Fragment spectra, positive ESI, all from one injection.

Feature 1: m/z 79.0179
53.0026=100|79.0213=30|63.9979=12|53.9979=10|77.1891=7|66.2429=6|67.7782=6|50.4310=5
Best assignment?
C5H3O+; most likely C5H2O as [M+H]+. No structure assigned. (p = 0.72). Eluted at 822 s.
Fragment ions: m/z 53.0026 C3HO+ (loss of C2H2)

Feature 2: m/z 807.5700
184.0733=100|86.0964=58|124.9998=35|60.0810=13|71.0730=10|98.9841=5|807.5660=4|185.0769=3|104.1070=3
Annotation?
Likely the lipid PC 38:6 (C46H80NO8P, [M+H]+). What was isolated is the M+1 isotope of that ion. (p = 0.74). Eluted at 822 s.

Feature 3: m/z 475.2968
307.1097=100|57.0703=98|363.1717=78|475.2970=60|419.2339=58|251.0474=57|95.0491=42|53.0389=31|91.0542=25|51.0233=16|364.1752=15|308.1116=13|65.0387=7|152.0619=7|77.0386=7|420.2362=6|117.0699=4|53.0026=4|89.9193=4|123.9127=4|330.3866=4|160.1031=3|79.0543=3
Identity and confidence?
Tentatively bis(2,4-ditert-butylphenyl) hydrogen phosphate, CC(C)(C)c1ccc(OP(=O)(O)Oc2ccc(C(C)(C)C)cc2C(C)(C)C)c(C(C)(C)C)c1 (C28H43O4P, [M+H]+). (p = 0.61). Eluted at 823 s.
Fragment ions: m/z 51.0233 C4H3+ | m/z 53.0389 C4H5+ | m/z 57.0703 C4H9+ | m/z 65.0387 C5H5+ | m/z 77.0386 C6H5+ | m/z 91.0542 C7H7+ | m/z 95.0491 C6H7O+ | m/z 117.0699 C9H9+ | m/z 251.0474 C12H12O4P+ | m/z 307.1097 C16H20O4P+ | m/z 363.1717 C20H28O4P+ | m/z 419.2339 C24H36O4P+ (loss of C4H8) | m/z 475.2970 C28H44O4P+ (precursor)
Structure candidates for C28H43O4P [M+H]+, most likely first: bis(2,4-ditert-butylphenyl) hydrogen phosphate, CC(C)(C)c1ccc(OP(=O)(O)Oc2ccc(C(C)(C)C)cc2C(C)(C)C)c(C(C)(C)C)c1: 61% | CC(C)(C)CC(C)(C)c1ccc(OP(=O)(O)Oc2ccc(C(C)(C)CC(C)(C)C)cc2)cc1: 5% | something else: 34%

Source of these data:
Sample origin: Homo sapiens
Acquired on: Q Exactive
Material: plasma
Clinical group: first episode psychosis
Study: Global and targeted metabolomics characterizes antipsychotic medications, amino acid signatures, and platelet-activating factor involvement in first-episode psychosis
